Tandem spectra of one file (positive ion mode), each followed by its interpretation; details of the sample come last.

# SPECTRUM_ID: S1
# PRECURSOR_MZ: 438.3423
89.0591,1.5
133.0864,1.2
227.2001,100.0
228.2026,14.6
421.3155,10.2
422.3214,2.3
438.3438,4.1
Likely CCCCCCCCCCCC(=O)OCCOCCOCCOCCOCCO or a close isomer (C22H44O7, [M+NH4]+). It comes off at 382 s.
Annotated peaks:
227.2001: C14H27O2+
421.3155: C22H45O7+ (NH3 lost)
438.3438: C22H48NO7+ (precursor)
Structure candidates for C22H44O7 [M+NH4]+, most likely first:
CCCCCCCCCCCC(=O)OCCOCCOCCOCCOCCO 75%
something else 25%

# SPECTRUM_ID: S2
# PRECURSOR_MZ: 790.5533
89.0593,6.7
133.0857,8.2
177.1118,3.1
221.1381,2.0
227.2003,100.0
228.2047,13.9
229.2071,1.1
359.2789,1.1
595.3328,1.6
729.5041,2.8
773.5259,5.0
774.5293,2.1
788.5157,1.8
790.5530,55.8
Likely CCCCCCCCCCCC(=O)OCCOCCOCCOCCOCCOCCOCCOCCOCCOCCOCCOCCOCCO or a close isomer (C38H76O15, [M+NH4]+). It comes off at 376 s.
Annotated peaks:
89.0593: C4H9O2+
133.0857: C6H13O3+
227.2003: C14H27O2+
773.5259: C38H77O15+ (NH3 lost)
790.5530: C38H80NO15+ (precursor)
Structure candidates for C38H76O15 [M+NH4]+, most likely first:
CCCCCCCCCCCC(=O)OCCOCCOCCOCCOCCOCCOCCOCCOCCOCCOCCOCCOCCO 74%
something else 26%

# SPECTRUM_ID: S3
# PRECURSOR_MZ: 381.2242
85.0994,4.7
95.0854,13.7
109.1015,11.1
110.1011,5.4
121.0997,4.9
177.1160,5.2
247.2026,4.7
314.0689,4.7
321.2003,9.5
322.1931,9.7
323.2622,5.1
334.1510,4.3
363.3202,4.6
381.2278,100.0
By mass alone: 109.1015 C8H13+, 95.0854 C7H11+. Formula: undetermined. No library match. It comes off at 391 s.

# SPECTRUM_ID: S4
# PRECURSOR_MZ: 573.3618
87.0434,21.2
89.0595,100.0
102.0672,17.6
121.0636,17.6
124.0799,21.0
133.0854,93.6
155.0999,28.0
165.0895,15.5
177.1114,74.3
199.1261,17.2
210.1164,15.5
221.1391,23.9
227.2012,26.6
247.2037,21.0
C30H53O10+; most likely C30H52O10 as [M+H]+. No structure assigned. It comes off at 372 s.
Annotated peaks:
87.0434: C4H7O2+
89.0595: C4H9O2+
121.0636: C8H9O+
133.0854: C6H13O3+
221.1391: C10H21O5+
227.2012: C14H27O2+
247.2037: C17H27O+

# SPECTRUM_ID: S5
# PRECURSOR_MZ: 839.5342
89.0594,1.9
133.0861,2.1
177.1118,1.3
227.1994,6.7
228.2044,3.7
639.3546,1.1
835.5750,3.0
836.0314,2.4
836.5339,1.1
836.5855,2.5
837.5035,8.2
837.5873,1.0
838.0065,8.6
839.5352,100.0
Tentative composition C40H80NaO16+. It comes off at 373 s.

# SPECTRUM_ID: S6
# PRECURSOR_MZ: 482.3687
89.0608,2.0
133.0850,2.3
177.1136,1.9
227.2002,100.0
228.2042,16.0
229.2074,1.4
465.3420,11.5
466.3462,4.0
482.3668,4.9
Likely CCCCCCCCCCCC(=O)OCCOCCOCCOCCOCCOCCO or a close isomer (C24H48O8, [M+NH4]+). It comes off at 379 s.
Annotated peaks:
227.2002: C14H27O2+
465.3420: C24H49O8+ (NH3 lost)
482.3668: C24H52NO8+ (precursor)
Structure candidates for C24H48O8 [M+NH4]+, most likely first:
CCCCCCCCCCCC(=O)OCCOCCOCCOCCOCCOCCO 77%
something else 23%

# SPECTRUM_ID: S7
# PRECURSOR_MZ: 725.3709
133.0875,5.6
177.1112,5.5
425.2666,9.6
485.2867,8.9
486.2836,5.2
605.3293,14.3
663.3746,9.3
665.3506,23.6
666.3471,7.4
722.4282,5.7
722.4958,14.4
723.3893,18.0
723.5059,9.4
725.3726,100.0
Tentative composition C35H58NaO14+. This scan alone may not settle the call. It comes off at 387 s.

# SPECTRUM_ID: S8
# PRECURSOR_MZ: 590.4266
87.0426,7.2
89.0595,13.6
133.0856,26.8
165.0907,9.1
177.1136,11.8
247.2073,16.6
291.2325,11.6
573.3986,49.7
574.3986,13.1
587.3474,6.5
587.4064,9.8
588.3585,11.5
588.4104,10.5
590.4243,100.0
Tentative composition C31H60NO9+. It comes off at 386 s.
Annotated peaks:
165.0907: C10H13O2+
291.2325: C19H31O2+
573.3986: C31H57O9+ (NH3 lost)
590.4243: C31H60NO9+ (precursor)

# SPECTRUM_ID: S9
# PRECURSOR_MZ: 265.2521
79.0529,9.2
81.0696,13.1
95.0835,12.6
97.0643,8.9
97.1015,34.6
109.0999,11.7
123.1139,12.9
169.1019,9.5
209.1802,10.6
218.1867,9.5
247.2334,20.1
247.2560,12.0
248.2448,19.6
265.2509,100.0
Ion formula C18H33O+; adduct and structure open. It comes off at 389 s.

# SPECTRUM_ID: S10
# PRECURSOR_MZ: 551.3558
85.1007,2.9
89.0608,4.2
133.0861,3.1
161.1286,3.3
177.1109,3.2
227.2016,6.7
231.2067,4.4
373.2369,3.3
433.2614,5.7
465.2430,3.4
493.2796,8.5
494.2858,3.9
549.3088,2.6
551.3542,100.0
Ion formula C29H52NaO8+; adduct and structure open. Another ion of the same compound would help confirm this. It comes off at 387 s.

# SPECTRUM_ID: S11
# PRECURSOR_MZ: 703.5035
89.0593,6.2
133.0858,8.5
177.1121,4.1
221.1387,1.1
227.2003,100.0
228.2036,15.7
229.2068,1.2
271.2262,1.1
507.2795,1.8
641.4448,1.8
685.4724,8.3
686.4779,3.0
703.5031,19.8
Tentative composition C34H72NO13+. The selected precursor is its M+1 isotope peak. It comes off at 377 s.

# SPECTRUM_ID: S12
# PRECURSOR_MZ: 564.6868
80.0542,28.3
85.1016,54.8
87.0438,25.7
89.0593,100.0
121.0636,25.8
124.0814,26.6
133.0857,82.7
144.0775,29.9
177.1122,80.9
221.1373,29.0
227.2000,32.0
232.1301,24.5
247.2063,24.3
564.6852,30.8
By mass alone: 89.0593 C4H9O2+, 87.0438 C4H7O2+, 85.1016 C6H13+. Often a marker: 89.0593 (polyethylene glycol unit); isomers are possible. Formula: undetermined. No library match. It comes off at 372 s.

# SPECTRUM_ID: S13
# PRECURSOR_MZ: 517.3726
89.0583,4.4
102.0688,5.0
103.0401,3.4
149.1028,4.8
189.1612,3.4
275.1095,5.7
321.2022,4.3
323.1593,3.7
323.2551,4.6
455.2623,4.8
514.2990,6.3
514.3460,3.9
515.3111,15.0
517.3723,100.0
Tentative composition C28H53O8+. This scan alone may not settle the call. It comes off at 392 s.

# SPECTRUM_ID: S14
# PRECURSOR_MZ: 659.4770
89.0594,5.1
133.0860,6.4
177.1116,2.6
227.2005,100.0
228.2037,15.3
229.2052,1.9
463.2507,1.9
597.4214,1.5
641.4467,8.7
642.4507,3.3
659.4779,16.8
By mass alone: 133.0860 C6H13O3+, 89.0594 C4H9O2+. Formula: undetermined. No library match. It comes off at 378 s.

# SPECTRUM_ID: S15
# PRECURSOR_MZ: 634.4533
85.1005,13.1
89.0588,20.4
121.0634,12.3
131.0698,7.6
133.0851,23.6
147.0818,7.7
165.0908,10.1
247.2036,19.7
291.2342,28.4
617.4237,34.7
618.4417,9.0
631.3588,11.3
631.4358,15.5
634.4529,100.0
Tentatively Nonoxynol-9, CCCCCCCCCc1ccc(OCCOCCOCCOCCOCCOCCOCCOCCOCCO)cc1 (C33H60O10, [M+NH4]+). It comes off at 385 s.

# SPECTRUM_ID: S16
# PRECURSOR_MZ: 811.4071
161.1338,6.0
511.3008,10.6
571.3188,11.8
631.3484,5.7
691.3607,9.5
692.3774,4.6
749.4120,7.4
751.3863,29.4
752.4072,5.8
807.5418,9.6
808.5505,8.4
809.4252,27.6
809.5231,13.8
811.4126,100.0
Tentative composition C39H64NaO16+. This scan alone may not settle the call. It comes off at 392 s.

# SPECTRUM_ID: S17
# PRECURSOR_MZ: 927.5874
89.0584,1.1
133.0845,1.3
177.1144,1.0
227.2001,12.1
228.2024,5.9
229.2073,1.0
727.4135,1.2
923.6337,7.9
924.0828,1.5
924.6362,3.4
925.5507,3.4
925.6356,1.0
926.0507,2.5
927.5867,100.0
Tentative composition C44H88NaO18+. This scan alone may not settle the call. It comes off at 373 s.

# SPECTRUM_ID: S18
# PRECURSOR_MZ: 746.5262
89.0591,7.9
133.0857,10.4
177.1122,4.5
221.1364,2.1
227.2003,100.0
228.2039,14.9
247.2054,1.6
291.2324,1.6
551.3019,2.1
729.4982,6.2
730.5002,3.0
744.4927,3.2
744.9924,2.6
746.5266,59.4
Likely CCCCCCCCCCCC(=O)OCCOCCOCCOCCOCCOCCOCCOCCOCCOCCOCCOCCO or a close isomer (C36H72O14, [M+NH4]+). It comes off at 374 s.
Annotated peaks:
89.0591: C4H9O2+
133.0857: C6H13O3+
227.2003: C14H27O2+
729.4982: C36H73O14+ (NH3 lost)
746.5266: C36H76NO14+ (precursor)
Structure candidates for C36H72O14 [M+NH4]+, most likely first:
CCCCCCCCCCCC(=O)OCCOCCOCCOCCOCCOCCOCCOCCOCCOCCOCCOCCO 72%
something else 28%

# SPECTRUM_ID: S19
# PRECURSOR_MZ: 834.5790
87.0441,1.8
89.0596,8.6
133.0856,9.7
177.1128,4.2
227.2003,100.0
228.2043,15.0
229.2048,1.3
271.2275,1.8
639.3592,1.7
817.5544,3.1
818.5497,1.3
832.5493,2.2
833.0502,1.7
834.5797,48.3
Likely CCCCCCCCCCCC(=O)OCCOCCOCCOCCOCCOCCOCCOCCOCCOCCOCCOCCOCCOCCO or a close isomer (C40H80O16, [M+NH4]+). Class: Fatty Acyls. It comes off at 374 s.
Annotated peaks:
89.0596: C4H9O2+
133.0856: C6H13O3+
227.2003: C14H27O2+
834.5797: C40H84NO16+ (precursor)
Structure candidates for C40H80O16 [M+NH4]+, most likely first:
CCCCCCCCCCCC(=O)OCCOCCOCCOCCOCCOCCOCCOCCOCCOCCOCCOCCOCCOCCO 76%
something else 24%

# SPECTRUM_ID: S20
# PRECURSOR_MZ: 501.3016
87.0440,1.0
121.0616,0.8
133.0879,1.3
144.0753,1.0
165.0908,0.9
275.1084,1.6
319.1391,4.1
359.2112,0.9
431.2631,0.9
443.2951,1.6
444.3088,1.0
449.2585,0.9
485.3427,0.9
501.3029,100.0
Tentative composition C22H41N6O7+. The call may need more than this one scan. It comes off at 383 s.

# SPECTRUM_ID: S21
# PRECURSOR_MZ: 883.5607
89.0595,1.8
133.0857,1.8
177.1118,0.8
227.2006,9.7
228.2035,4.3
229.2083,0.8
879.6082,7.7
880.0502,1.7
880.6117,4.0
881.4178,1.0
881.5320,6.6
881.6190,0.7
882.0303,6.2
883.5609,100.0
Tentatively CCCCCCCCCCCC(=O)OCCOCCOCCOCCOCCOCCOCCOCCOCCOCCOCCOCCOCCOCCOCCO or a related isomer (C42H84O17, [M+Na]+). It comes off at 373 s.

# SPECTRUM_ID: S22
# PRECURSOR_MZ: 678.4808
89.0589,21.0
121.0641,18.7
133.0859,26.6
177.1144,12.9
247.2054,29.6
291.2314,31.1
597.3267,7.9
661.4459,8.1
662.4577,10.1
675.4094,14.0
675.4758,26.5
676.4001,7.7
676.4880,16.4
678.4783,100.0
Tentative composition C35H68NO11+. It comes off at 384 s.
Annotated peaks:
89.0589: C4H9O2+
121.0641: C8H9O+
133.0859: C6H13O3+
247.2054: C17H27O+
291.2314: C19H31O2+
678.4783: C35H68NO11+ (precursor)

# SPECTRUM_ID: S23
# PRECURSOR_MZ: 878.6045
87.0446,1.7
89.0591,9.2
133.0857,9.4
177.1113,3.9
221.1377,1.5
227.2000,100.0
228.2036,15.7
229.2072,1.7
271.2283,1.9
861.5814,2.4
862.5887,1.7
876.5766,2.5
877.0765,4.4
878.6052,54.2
Likely CCCCCCCCCCCC(=O)OCCOCCOCCOCCOCCOCCOCCOCCOCCOCCOCCOCCOCCOCCOCCO or a close isomer (C42H84O17, [M+NH4]+). It comes off at 373 s.
Annotated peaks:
89.0591: C4H9O2+
133.0857: C6H13O3+
227.2000: C14H27O2+
878.6052: C42H88NO17+ (precursor)
Structure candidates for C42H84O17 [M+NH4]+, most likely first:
CCCCCCCCCCCC(=O)OCCOCCOCCOCCOCCOCCOCCOCCOCCOCCOCCOCCOCCOCCOCCO 76%
something else 24%

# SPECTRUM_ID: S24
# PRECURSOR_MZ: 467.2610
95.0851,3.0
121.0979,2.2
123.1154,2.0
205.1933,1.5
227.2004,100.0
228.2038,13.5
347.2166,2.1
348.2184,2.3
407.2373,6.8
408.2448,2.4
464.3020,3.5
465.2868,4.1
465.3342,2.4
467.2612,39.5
C23H40NaO8+; most likely C23H40O8 as [M+Na]+. No structure assigned. It comes off at 384 s.
Annotated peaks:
227.2004: C14H27O2+
407.2373: C21H36NaO6+ (C2H4O2 lost)
467.2612: C23H40NaO8+ (precursor)

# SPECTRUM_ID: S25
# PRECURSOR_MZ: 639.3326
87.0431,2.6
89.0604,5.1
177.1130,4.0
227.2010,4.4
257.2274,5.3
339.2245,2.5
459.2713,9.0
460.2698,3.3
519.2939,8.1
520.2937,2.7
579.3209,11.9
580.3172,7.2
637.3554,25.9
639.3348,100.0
Tentative composition C31H52NaO12+. This scan alone may not settle the call. It comes off at 392 s.

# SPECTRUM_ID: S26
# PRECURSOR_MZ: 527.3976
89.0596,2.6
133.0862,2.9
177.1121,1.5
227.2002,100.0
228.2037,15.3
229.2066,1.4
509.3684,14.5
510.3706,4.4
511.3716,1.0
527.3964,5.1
Tentative formulas, best first: C31H51N4O3+, score 0.15. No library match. It comes off at 378 s.

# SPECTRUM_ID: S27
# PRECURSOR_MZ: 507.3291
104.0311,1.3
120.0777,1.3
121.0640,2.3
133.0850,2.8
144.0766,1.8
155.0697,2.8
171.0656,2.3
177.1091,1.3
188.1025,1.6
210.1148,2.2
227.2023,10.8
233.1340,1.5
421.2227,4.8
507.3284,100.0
Ion formula C27H48NaO7+; adduct and structure open. This scan alone may not settle the call. It comes off at 386 s.

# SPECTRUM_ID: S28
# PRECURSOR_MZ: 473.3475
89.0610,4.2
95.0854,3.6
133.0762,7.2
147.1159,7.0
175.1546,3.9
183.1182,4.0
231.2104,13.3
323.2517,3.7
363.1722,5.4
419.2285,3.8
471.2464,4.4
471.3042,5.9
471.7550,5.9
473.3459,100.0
By mass alone: 147.1159 C11H15+, 95.0854 C7H11+. Formula: undetermined. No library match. It comes off at 391 s.

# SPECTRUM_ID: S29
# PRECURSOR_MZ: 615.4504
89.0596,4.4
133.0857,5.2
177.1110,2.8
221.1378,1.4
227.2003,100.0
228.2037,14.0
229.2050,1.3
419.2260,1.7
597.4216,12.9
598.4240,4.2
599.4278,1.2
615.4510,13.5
Tentative formulas, best first: C34H63O9+, score 0.11; C35H59N4O5+, score 0.08. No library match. It comes off at 376 s.

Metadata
Sample origin: Homo sapiens
Instrument: maXis
Study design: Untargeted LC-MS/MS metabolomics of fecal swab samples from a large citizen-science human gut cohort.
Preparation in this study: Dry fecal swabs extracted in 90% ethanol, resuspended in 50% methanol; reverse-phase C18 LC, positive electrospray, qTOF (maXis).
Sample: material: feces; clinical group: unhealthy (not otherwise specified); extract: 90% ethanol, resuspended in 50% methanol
Data set: AmericanGut3K dataset
Repository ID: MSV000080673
